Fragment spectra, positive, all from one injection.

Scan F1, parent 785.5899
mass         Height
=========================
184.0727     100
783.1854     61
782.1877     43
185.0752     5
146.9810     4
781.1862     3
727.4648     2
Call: Ion formula probably C44H83NO8P+. What was isolated is the M+1 isotope of that ion. Retention time: 8.9 min.

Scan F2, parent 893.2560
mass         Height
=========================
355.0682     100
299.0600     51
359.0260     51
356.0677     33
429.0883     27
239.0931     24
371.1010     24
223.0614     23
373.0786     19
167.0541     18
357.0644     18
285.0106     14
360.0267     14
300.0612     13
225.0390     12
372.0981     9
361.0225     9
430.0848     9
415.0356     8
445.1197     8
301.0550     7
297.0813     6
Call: Reads as siloxane background ion. Retention time: 9.3 min.

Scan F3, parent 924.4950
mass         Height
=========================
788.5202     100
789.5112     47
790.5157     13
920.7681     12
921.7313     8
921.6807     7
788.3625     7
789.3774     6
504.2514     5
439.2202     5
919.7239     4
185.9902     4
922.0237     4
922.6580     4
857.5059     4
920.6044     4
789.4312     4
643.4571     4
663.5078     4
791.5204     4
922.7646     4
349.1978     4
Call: Ion formula probably C47H74NO17+. Retention time: 9.4 min.

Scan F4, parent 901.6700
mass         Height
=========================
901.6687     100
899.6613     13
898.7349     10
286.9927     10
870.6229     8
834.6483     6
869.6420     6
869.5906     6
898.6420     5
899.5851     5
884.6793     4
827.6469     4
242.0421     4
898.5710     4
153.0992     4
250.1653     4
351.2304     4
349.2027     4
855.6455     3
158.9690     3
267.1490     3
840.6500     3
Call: Losses from the precursor: CH5N to 870.6229, CH4O to 869.6420. Formula: undetermined. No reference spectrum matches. Retention time: 9.8 min.

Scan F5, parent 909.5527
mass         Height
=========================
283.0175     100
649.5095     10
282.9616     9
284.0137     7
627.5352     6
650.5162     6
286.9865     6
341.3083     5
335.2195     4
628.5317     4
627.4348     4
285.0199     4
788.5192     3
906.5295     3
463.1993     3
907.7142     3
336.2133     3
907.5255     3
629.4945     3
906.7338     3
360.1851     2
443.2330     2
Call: C47H83NaO13P+; most likely C47H83O13P as [M+Na]+. No structure assigned. Likely class: Glycerophospholipids. A better scan would help confirm this. Retention time: 10.2 min.

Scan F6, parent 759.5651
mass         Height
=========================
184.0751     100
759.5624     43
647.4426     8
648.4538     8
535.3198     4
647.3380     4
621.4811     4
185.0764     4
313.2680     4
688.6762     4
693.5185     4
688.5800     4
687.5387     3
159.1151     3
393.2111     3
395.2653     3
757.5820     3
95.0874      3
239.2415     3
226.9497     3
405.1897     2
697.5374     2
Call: Ion formula probably C41H80N2O8P+. Retention time: 10.5 min.

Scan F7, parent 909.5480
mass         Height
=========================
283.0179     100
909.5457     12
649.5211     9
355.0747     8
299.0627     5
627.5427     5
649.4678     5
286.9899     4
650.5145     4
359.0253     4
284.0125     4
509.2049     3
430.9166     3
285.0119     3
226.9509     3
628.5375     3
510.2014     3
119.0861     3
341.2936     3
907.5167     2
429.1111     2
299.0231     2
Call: Tentatively the lipid PI 38:4 (C47H83O13P, [M+Na]+). Retention time: 10.7 min.

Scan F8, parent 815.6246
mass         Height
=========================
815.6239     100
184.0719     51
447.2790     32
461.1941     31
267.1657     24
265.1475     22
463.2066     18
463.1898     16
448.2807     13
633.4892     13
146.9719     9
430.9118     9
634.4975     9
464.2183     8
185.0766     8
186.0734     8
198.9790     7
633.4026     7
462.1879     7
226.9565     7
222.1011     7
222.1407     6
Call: Ion formula probably C45H88N2O8P+. Retention time: 11.5 min.

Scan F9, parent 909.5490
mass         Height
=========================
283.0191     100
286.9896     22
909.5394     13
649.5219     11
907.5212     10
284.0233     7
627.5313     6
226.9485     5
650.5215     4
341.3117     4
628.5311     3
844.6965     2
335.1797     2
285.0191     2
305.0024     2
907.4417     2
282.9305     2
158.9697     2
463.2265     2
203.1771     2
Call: C47H83NaO13P+; most likely C47H83O13P as [M+Na]+. No structure assigned. Likely class: Glycerophospholipids. Retention time: 11.8 min.

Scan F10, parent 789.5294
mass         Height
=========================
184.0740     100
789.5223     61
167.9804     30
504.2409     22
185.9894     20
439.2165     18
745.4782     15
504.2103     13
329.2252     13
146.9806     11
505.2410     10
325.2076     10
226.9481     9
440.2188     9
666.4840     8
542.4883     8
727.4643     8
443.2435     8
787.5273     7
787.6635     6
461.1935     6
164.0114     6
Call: Ion formula probably C45H75NO8P+. What was isolated is the M+1 isotope of that ion. Retention time: 12.0 min.

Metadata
Source given for the study: animalia
Mass spectrometer: maXis
Preparation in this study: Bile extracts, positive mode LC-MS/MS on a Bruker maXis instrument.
Material: bile
Method: positive mode LC-MS/MS, maXis
Study: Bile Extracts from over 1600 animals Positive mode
